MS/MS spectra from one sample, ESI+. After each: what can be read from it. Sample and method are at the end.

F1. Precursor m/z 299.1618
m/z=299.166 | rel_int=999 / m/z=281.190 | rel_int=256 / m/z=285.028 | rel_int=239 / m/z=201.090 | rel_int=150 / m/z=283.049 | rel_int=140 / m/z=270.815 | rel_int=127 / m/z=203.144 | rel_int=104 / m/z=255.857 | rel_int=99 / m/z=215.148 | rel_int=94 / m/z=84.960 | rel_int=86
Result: Unassigned. Elutes at 14.0 min. Energy setting: 32.

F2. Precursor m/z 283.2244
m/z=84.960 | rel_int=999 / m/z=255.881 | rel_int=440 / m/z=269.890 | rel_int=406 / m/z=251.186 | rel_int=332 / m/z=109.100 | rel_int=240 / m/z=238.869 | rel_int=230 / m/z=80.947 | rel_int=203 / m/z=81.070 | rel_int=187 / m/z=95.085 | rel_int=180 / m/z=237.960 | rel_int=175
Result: By mass alone: 95.085 C7H11+, 81.070 C6H9+. The spectrum may be mixed. Elutes at 14.0 min. Energy setting: 32.

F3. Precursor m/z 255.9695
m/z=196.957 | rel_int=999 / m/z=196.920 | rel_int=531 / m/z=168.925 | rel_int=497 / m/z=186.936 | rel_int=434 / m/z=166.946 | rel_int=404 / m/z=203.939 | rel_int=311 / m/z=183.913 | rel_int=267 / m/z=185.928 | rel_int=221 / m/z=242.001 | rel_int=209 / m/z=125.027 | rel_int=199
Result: Likely inorganic or metal-containing ion. The spectrum may be mixed. Elutes at 13.9 min. Energy setting: 32.

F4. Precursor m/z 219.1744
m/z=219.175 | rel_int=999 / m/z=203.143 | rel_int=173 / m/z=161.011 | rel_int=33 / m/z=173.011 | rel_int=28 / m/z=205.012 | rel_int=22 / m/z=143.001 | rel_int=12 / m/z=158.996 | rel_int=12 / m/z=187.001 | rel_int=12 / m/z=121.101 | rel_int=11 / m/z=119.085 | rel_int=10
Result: C15H23O+; most likely C15H22O as [M+H]+. No structure assigned. Elutes at 14.0 min. Energy setting: 32.

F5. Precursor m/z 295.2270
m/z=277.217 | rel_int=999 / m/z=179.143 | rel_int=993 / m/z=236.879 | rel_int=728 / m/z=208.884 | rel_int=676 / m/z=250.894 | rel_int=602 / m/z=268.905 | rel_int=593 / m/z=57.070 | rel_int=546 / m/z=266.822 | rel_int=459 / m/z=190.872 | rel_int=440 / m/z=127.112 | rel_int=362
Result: Losses from the precursor: H2O to 277.217. By mass alone: 127.112 C8H15O+, 57.070 C4H9+. The spectrum may be mixed. Elutes at 14.0 min. Energy setting: 32.

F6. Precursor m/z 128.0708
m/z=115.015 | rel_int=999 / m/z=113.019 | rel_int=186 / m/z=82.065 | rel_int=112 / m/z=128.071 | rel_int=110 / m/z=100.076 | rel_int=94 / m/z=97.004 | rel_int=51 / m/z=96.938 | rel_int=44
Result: The ion is C6H10NO2+. This scan alone may not settle the call. Some main peaks are unassigned, so the spectrum may be mixed. The spectrum may be mixed. Elutes at 13.9 min. Energy setting: 32.

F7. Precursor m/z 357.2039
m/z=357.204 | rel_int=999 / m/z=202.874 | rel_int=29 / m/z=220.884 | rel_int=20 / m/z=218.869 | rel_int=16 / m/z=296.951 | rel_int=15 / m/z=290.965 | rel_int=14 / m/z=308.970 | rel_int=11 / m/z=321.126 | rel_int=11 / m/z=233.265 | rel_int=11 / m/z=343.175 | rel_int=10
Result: The ion is C20H30NaO4+. Another ion of the same compound would help confirm this. Elutes at 14.0 min. Energy setting: 32.

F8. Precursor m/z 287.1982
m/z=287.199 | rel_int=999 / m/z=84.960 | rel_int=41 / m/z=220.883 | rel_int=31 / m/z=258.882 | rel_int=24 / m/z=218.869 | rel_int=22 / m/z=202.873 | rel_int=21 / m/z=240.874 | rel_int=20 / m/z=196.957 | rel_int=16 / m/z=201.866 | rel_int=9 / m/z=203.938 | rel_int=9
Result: Likely inorganic or metal-containing ion. Elutes at 14.0 min. Energy setting: 32.

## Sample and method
Organism: Homo sapiens
Mass spectrometer: Thermo Q Exactive HF-X Orbitrap
Preparation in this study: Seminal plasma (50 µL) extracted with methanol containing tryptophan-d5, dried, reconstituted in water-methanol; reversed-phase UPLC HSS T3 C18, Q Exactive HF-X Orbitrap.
Material: seminal plasma
Clinical group: low semen quality
Birth outcome: Not-live birth
Sample: seminal quality: LSQ
Study: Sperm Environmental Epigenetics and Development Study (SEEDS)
